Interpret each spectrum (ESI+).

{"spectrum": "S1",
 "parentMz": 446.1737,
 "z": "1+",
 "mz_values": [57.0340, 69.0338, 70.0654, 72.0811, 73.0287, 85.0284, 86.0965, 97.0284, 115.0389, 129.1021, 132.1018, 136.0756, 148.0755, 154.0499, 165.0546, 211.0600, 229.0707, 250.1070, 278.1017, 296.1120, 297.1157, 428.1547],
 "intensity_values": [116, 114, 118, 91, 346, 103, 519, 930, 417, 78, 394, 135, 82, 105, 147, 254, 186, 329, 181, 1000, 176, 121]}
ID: Tentative formulas, best first: C22H28N3O5S+ 0.22. Fragments with one fitting formula: 115.0389 C5H7O3+, 86.0965 C5H12N+, 85.0284 C4H5O2+, 73.0287 C3H5O2+, 72.0811 C4H10N+, 70.0654 C4H8N+, 69.0338 C4H5O+, 57.0340 C3H5O+. Commonly read as 86.0965 (leucine or isoleucine immonium), though other structures fit. Observed at 25 s.

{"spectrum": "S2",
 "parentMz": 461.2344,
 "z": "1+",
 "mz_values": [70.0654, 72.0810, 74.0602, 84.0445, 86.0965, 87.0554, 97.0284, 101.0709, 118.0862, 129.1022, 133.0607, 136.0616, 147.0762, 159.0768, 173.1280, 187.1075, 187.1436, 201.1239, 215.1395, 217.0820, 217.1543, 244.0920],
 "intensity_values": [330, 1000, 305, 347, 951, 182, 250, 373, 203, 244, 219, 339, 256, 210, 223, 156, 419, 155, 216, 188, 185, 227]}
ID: Fragments with one fitting formula: 147.0762 C5H11N2O3+, 118.0862 C5H12NO2+, 101.0709 C4H9N2O+, 86.0965 C5H12N+, 84.0445 C4H6NO+, 74.0602 C3H8NO+, 72.0810 C4H10N+, 70.0654 C4H8N+. Commonly read as 86.0965 (leucine or isoleucine immonium), 84.0445 (glutamate or glutamine fragment), 70.0654 (proline immonium), though other structures fit. Observed at 29 s.

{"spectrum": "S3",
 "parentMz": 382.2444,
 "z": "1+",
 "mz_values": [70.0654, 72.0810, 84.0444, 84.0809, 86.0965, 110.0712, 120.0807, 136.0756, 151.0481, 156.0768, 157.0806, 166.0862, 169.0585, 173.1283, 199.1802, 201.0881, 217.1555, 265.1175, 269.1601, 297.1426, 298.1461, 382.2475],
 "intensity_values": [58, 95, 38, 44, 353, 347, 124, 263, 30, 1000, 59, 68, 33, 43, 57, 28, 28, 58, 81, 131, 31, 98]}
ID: Tentatively CCC(C)C(NC(=O)C(N)CC(C)C)C(=O)NC(Cc1cnc[nH]1)C(=O)O or a related isomer (C18H31N5O4, [M+H]+). Likely class: Polypeptides. Observed at 31 s.

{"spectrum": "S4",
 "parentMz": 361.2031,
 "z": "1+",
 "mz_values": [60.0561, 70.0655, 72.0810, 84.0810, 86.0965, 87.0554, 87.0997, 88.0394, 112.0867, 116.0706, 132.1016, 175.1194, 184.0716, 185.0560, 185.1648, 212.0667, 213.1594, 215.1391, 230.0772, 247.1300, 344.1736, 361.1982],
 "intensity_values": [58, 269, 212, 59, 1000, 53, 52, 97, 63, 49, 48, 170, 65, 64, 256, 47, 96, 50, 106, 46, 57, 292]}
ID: Fragments with one fitting formula: 112.0867 C5H10N3+, 88.0394 C3H6NO2+, 87.0554 C3H7N2O+, 86.0965 C5H12N+, 84.0810 C5H10N+, 72.0810 C4H10N+, 70.0655 C4H8N+. Commonly read as 70.0655 (proline immonium), though other structures fit. Observed at 43 s.

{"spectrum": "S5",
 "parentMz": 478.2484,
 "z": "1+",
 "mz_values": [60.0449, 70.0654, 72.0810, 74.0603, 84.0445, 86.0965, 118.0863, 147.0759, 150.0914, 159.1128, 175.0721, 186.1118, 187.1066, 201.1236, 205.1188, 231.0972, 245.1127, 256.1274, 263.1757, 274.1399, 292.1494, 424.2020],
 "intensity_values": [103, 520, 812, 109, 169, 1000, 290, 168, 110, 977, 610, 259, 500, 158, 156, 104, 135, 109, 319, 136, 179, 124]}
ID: Best ion formula, uncertain: C19H36N5O9+. This ion alone may not settle the call. Observed at 56 s.

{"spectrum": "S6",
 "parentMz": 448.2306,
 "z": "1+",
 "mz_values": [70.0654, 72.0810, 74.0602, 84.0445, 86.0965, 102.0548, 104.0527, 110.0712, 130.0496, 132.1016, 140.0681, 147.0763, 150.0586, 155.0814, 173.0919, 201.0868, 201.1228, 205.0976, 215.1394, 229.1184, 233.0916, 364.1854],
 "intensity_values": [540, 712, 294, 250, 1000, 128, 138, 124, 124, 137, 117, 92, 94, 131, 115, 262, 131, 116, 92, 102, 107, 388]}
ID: Fragments with one fitting formula: 147.0763 C5H11N2O3+, 130.0496 C5H8NO3+, 102.0548 C4H8NO2+, 86.0965 C5H12N+, 84.0445 C4H6NO+, 74.0602 C3H8NO+, 72.0810 C4H10N+, 70.0654 C4H8N+. Commonly read as 86.0965 (leucine or isoleucine immonium), 84.0445 (glutamate or glutamine fragment), 70.0654 (proline immonium), though other structures fit. Observed at 73 s.

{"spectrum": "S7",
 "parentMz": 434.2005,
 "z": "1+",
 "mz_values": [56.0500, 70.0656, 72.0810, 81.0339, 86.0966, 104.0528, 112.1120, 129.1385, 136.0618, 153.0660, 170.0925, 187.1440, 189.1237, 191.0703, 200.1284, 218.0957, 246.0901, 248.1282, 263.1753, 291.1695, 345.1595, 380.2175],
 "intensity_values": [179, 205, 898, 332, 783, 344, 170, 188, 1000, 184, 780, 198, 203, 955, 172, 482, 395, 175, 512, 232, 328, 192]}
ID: Fragments with one fitting formula: 129.1385 C7H17N2+, 112.1120 C7H14N+, 86.0966 C5H12N+, 81.0339 C5H5O+, 72.0810 C4H10N+, 70.0656 C4H8N+, 56.0500 C3H6N+. Commonly read as 86.0966 (leucine or isoleucine immonium), 70.0656 (proline immonium), though other structures fit. Observed at 74 s.

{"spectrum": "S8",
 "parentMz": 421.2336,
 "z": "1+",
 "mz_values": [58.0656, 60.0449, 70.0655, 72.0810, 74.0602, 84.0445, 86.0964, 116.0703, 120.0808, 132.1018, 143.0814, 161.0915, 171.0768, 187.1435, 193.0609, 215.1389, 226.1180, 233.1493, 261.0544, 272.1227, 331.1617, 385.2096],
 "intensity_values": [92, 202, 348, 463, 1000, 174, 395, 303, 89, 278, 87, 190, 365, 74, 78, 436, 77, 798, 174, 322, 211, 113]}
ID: Tentative formulas, best first: C22H33N2O6+ 0.62; C19H37N2O6S+ 0.15. If right, neutral C22H32N2O6, [M+H]+. Fragments with one fitting formula: 161.0915 C6H13N2O3+, 116.0703 C5H10NO2+, 86.0964 C5H12N+, 84.0445 C4H6NO+, 74.0602 C3H8NO+, 72.0810 C4H10N+, 70.0655 C4H8N+, 60.0449 C2H6NO+. Commonly read as 86.0964 (leucine or isoleucine immonium), 84.0445 (glutamate or glutamine fragment), 70.0655 (proline immonium), though other structures fit. Observed at 75 s.

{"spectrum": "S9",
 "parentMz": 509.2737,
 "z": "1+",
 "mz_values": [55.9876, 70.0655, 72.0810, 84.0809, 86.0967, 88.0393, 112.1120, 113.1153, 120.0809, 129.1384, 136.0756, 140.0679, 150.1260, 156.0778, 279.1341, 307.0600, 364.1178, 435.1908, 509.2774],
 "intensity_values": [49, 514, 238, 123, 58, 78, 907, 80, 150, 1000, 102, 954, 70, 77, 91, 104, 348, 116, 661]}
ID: Ion C28H37N4O5+, likely [M+H]+ of C28H36N4O5; structure open. This scan alone may not settle the call. Observed at 78 s.

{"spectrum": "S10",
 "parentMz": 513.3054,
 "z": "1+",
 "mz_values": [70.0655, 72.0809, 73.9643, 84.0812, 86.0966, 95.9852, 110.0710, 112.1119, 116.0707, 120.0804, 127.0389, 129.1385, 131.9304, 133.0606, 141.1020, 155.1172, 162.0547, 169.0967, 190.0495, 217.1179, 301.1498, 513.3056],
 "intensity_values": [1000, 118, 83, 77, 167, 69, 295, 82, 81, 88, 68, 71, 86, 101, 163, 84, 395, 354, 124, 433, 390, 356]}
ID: Fragments with one fitting formula: 129.1385 C7H17N2+, 116.0707 C5H10NO2+, 112.1119 C7H14N+, 86.0966 C5H12N+, 84.0812 C5H10N+, 72.0809 C4H10N+, 70.0655 C4H8N+. Commonly read as 86.0966 (leucine or isoleucine immonium), 70.0655 (proline immonium), though other structures fit. Observed at 82 s.

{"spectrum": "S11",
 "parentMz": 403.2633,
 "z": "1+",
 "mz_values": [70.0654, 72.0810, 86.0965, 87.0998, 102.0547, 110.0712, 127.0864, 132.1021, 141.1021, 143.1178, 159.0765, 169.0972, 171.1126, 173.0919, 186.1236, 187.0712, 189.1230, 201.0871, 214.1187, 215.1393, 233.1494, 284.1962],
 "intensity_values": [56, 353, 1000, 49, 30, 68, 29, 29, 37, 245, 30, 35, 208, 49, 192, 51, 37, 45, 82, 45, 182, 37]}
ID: Fragments with one fitting formula: 86.0965 C5H12N+, 72.0810 C4H10N+, 70.0654 C4H8N+. Commonly read as 86.0965 (leucine or isoleucine immonium), though other structures fit. Observed at 86 s.

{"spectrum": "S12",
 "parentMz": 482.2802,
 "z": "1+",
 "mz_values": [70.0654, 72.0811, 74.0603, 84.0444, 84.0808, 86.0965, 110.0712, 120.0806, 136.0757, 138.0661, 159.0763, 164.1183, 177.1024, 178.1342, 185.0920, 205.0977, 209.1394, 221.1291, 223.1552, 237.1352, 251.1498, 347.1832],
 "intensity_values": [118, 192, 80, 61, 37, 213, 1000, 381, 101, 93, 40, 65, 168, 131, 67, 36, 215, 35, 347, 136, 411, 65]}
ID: Fragments with one fitting formula: 86.0965 C5H12N+, 84.0444 C4H6NO+, 74.0603 C3H8NO+, 72.0811 C4H10N+, 70.0654 C4H8N+. Commonly read as 86.0965 (leucine or isoleucine immonium), though other structures fit. Observed at 88 s.

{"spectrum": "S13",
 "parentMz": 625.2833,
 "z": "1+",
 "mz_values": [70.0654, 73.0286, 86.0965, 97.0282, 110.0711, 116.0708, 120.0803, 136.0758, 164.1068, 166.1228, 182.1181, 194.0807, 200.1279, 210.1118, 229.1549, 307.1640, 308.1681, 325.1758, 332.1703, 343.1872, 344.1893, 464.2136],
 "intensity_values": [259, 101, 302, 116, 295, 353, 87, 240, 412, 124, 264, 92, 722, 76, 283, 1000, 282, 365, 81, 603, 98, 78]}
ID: Fragments with one fitting formula: 116.0708 C5H10NO2+, 86.0965 C5H12N+, 73.0286 C3H5O2+, 70.0654 C4H8N+. Commonly read as 86.0965 (leucine or isoleucine immonium), 70.0654 (proline immonium), though other structures fit. Observed at 92 s.

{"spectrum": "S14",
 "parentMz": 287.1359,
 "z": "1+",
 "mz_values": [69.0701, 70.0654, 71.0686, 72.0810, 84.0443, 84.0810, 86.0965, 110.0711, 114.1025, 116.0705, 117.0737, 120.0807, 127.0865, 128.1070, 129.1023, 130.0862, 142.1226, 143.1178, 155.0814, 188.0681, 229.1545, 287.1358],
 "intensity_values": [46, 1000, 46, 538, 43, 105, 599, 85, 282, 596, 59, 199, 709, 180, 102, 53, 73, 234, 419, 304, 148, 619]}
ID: Tentatively Valylphenylalanine, CC(C)C(N)C(=O)NC(Cc1ccccc1)C(=O)O or a related isomer (C14H20N2O3, [M+Na]+). This ion alone may not settle the call. Observed at 93 s.

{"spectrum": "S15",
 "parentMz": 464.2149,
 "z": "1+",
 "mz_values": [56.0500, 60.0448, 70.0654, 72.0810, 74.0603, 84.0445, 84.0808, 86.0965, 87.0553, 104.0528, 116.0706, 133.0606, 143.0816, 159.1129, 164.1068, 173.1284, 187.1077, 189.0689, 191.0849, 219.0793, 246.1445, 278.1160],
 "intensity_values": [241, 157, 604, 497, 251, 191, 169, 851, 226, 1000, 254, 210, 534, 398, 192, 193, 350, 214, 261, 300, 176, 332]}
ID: Fragments with one fitting formula: 116.0706 C5H10NO2+, 87.0553 C3H7N2O+, 86.0965 C5H12N+, 84.0445 C4H6NO+, 74.0603 C3H8NO+, 72.0810 C4H10N+, 70.0654 C4H8N+, 56.0500 C3H6N+. Commonly read as 86.0965 (leucine or isoleucine immonium), 84.0445 (glutamate or glutamine fragment), 70.0654 (proline immonium), though other structures fit. Observed at 93 s.

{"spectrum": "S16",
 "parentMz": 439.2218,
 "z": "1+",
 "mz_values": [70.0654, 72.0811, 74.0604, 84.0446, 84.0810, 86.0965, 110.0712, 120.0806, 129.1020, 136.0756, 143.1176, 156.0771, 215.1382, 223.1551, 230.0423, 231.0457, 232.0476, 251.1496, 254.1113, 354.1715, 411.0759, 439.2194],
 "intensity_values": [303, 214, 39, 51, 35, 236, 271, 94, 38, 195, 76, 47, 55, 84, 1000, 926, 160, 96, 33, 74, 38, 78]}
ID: Fragments with one fitting formula: 86.0965 C5H12N+, 84.0446 C4H6NO+, 72.0811 C4H10N+, 70.0654 C4H8N+. Commonly read as 86.0965 (leucine or isoleucine immonium), 70.0654 (proline immonium), though other structures fit. Observed at 96 s.

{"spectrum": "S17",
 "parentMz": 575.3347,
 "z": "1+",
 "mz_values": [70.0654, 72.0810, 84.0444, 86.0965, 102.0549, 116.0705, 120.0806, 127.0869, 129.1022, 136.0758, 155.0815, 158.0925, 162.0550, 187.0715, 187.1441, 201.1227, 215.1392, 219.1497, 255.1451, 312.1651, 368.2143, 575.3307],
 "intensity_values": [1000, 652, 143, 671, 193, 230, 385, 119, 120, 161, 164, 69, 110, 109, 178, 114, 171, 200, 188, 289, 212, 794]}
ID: Fragments with one fitting formula: 127.0869 C6H11N2O+, 116.0705 C5H10NO2+, 102.0549 C4H8NO2+, 86.0965 C5H12N+, 84.0444 C4H6NO+, 72.0810 C4H10N+, 70.0654 C4H8N+. Commonly read as 86.0965 (leucine or isoleucine immonium), 70.0654 (proline immonium), though other structures fit. Observed at 98 s.

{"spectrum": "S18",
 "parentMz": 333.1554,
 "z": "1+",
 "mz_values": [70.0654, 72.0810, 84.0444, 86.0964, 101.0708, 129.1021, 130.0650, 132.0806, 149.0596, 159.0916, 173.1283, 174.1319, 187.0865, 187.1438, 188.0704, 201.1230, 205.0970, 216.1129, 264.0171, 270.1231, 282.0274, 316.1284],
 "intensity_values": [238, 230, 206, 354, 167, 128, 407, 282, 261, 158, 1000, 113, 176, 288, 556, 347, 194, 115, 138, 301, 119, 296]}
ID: Ion C16H21N4O4+, likely [M+H]+ of C16H20N4O4; structure open. Observed at 102 s.
Structure candidates for C16H20N4O4 [M+H]+, most likely first: Glutaminyl-tryptophan, NC(=O)CCC(N)C(=O)NC(Cc1c[nH]c2ccccc12)C(=O)O (0.17); CC(NC(=O)CN)C(=O)NC(Cc1c[nH]c2ccccc12)C(=O)O (0.13); CC(N)C(=O)NCC(=O)NC(Cc1c[nH]c2ccccc12)C(=O)O (0.05); other (0.65)

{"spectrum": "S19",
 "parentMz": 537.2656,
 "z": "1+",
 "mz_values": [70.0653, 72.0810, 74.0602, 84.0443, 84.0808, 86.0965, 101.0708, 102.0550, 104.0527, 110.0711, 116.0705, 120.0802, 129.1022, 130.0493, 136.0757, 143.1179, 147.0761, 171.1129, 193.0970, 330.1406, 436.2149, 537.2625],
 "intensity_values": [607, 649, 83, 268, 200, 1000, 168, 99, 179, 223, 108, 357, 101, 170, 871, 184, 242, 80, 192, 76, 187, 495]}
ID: Tentative formulas, best first: C24H37N6O8+ 0.09. Fragments with one fitting formula: 147.0761 C5H11N2O3+, 130.0493 C5H8NO3+, 101.0708 C4H9N2O+, 86.0965 C5H12N+, 84.0808 C5H10N+, 84.0443 C4H6NO+, 72.0810 C4H10N+, 70.0653 C4H8N+. Commonly read as 86.0965 (leucine or isoleucine immonium), 84.0808 (lysine or pipecolate immonium), 84.0443 (glutamate or glutamine fragment), though other structures fit. Observed at 104 s.

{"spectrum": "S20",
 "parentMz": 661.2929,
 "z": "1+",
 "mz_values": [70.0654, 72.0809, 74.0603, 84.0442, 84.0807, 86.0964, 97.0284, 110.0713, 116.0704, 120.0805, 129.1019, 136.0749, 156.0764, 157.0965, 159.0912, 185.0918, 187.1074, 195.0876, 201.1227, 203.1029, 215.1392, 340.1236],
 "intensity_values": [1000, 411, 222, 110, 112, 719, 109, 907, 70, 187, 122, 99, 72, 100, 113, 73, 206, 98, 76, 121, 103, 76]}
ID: Fragments with one fitting formula: 159.0912 C10H11N2+, 156.0764 C6H10N3O2+, 86.0964 C5H12N+, 84.0807 C5H10N+, 84.0442 C4H6NO+, 74.0603 C3H8NO+, 72.0809 C4H10N+, 70.0654 C4H8N+. Commonly read as 86.0964 (leucine or isoleucine immonium), 70.0654 (proline immonium), though other structures fit. Observed at 111 s.

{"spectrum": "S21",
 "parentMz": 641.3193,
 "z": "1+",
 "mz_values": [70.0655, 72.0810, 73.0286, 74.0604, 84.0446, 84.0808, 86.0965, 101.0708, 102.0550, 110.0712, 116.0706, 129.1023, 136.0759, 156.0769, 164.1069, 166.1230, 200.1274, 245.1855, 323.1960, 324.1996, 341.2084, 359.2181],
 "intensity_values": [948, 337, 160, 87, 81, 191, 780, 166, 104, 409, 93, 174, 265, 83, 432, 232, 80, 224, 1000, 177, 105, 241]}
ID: Fragments with one fitting formula: 166.1230 C10H16NO+, 136.0759 C8H10NO+, 101.0708 C4H9N2O+, 86.0965 C5H12N+, 84.0808 C5H10N+, 73.0286 C3H5O2+, 72.0810 C4H10N+, 70.0655 C4H8N+. Commonly read as 136.0759 (tyrosine immonium), 86.0965 (leucine or isoleucine immonium), 84.0808 (lysine or pipecolate immonium), though other structures fit. Observed at 116 s.

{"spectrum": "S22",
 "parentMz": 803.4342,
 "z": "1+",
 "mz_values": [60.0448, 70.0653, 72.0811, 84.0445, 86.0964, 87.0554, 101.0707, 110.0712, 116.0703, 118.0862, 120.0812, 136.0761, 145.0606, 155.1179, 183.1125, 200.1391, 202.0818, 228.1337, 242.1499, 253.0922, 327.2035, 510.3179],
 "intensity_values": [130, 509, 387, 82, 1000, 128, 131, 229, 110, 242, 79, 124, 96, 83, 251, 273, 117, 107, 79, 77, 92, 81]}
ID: Fragments with one fitting formula: 136.0761 C8H10NO+, 118.0862 C5H12NO2+, 101.0707 C4H9N2O+, 87.0554 C3H7N2O+, 86.0964 C5H12N+, 72.0811 C4H10N+, 70.0653 C4H8N+, 60.0448 C2H6NO+. Commonly read as 86.0964 (leucine or isoleucine immonium), 70.0653 (proline immonium), though other structures fit. Observed at 132 s.

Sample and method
Source: Mus musculus
Instrument: Q Exactive
Study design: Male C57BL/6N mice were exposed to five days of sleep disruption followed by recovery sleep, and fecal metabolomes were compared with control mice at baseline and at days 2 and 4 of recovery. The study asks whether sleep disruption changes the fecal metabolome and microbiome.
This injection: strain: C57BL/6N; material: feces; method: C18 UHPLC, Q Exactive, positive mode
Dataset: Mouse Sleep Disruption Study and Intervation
Tags: Sleep Disruption
